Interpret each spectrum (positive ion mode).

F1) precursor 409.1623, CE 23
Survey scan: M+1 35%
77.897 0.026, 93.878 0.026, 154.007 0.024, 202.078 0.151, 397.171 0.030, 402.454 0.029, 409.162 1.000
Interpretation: Tentative composition C22H26NaO6+. Another ion of the same compound would help confirm this. tR 891 s.

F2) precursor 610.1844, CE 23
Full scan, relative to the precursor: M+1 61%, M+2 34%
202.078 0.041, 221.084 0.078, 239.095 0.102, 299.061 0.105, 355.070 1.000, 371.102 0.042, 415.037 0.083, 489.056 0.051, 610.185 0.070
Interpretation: Likely siloxane background ion. tR 892 s.

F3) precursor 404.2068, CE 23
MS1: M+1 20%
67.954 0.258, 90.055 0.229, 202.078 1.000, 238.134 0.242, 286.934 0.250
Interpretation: Tentative composition C22H30NO6+. tR 892 s.
Structure candidates for C22H26O6 [M+NH4]+, most likely first: Tofogliflozin, CCc1ccc(Cc2ccc3c(c2)C2(OC3)OC(CO)C(O)C(O)C2O)cc1: 14%; other: 86%
Annotated peaks: 238.134 = C17H18O+•; 90.055 = C3H8NO2+

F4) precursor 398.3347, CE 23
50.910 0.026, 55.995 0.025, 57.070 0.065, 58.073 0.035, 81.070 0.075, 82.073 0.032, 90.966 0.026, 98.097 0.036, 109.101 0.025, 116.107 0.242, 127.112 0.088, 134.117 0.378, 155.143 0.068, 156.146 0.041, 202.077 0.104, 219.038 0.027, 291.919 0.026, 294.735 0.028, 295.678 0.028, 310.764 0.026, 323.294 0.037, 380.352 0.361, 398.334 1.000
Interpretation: The ion is C24H45O4+. The selected precursor is its M+1 isotope peak. The spectrum may be mixed. tR 892 s.

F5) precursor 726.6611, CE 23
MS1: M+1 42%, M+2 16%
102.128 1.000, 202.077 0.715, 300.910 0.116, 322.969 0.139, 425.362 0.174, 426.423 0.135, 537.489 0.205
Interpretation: The ion is C44H88NO6+. tR 892 s.

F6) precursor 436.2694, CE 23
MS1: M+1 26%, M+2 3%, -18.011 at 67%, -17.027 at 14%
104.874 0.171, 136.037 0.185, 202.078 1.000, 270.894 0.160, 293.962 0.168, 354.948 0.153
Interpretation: Tentative composition C24H38NO6+. tR 893 s.

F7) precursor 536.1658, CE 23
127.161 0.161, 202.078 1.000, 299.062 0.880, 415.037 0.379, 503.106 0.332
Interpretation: Likely siloxane background ion. The spectrum may be mixed. tR 893 s.

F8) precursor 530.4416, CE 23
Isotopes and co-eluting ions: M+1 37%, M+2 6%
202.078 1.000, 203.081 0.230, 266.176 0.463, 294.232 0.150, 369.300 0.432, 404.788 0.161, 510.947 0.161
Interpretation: Likely formula C30H56O6 ([M+NH4]+, ion C30H60NO6+). tR 894 s.

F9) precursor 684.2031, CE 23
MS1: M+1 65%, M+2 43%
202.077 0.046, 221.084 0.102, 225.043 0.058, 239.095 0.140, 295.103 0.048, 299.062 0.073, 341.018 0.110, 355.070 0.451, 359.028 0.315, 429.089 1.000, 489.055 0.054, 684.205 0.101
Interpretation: Likely siloxane background ion. tR 894 s.

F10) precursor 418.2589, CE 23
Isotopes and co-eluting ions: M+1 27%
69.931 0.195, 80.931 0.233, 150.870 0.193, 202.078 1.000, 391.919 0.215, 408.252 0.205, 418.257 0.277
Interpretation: Tentative composition C24H36NO5+. tR 895 s.

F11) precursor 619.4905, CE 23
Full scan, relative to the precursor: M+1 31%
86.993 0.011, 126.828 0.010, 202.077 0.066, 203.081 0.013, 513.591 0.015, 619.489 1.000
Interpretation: Tentative composition C36H68NaO6+. Another ion of the same compound would help confirm this. tR 895 s.

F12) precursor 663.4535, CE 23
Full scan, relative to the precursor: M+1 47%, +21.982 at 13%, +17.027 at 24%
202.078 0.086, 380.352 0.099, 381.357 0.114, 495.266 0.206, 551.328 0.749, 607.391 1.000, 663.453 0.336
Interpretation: [M+H]+ of C42H63O4P, probably Tris(2,4-di-tert-butylphenyl)phosphate, CC(C)(C)c1ccc(OP(=O)(Oc2ccc(C(C)(C)C)cc2C(C)(C)C)Oc2ccc(C(C)(C)C)cc2C(C)(C)C)c(C(C)(C)C)c1. Likely class: Organic phosphoric acids and derivatives. tR 896 s.
Structure candidates for C42H63O4P [M+H]+, most likely first: Tris(2,4-di-tert-butylphenyl)phosphate, CC(C)(C)c1ccc(OP(=O)(Oc2ccc(C(C)(C)C)cc2C(C)(C)C)Oc2ccc(C(C)(C)C)cc2C(C)(C)C)c(C(C)(C)C)c1: 78%; other: 22%
Annotated peaks: 663.453 = C42H64O4P+ precursor; 607.391 = C38H56O4P+ (C4H8 lost); 551.328 = C34H48O4P+ (C8H16 lost); 495.266 = C30H40O4P+ (C12H24 lost)

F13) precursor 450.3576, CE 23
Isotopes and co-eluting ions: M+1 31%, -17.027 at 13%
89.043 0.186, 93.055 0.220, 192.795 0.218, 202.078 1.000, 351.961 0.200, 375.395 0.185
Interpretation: Tentative composition C27H48NO4+. tR 896 s.

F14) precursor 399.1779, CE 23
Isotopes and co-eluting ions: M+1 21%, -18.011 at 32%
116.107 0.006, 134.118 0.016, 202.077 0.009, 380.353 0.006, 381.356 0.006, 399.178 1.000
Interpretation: Tentative composition C21H28NaO6+. Another ion of the same compound would help confirm this. tR 896 s.

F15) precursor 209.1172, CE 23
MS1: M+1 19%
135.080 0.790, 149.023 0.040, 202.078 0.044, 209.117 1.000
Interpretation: Likely formula C12H16O3 ([M+H]+, ion C12H17O3+). tR 896 s.
Annotated peaks: 209.117 = C12H17O3+ precursor; 135.080 = C9H11O+ (C3H6O2 lost)

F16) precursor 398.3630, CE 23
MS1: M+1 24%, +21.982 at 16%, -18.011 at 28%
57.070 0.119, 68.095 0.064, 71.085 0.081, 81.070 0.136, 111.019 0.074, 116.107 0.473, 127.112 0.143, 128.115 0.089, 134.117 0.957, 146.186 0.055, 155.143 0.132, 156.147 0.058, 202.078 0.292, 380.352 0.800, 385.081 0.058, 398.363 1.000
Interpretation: Tentatively the lipid FA 18:1 amide of diisopropanolamine (C24H47NO3, [M+H]+). tR 896 s.
Annotated peaks: 398.363 = C24H48NO3+ precursor; 380.352 = C24H46NO2+ (H2O lost); 155.143 = C10H19O+; 134.117 = C6H16NO2+; 127.112 = C8H15O+; 116.107 = C6H14NO+; 81.070 = C6H9+; 71.085 = C5H11+; 57.070 = C4H9+

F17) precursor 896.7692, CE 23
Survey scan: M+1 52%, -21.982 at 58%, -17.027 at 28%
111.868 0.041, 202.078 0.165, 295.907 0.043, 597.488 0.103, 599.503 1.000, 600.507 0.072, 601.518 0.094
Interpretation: Tentative composition C55H103NNaO6+. Another ion of the same compound would help confirm this. tR 896 s.
Annotated peaks: 599.503 = C39H67O4+

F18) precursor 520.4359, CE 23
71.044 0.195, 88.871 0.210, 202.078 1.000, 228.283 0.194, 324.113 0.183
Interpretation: Tentative composition C32H58NO4+. The spectrum may be mixed. tR 898 s.

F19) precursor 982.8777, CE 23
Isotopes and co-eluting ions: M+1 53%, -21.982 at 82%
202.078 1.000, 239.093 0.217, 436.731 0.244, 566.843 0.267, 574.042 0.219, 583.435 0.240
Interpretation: Tentative composition C63H116NO6+. A better scan would help confirm this. tR 898 s.
Annotated peaks: 239.093 = C15H13NO2+•

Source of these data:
Sample origin: Homo sapiens
Instrument: Thermo Orbitrap Exploris 240
Treatment: HCMV infection (TB40/E-GFP)
Strain: HFF-hTERT fibroblasts
Material: cultured fibroblast cells
Time: 24 hours post infection
Run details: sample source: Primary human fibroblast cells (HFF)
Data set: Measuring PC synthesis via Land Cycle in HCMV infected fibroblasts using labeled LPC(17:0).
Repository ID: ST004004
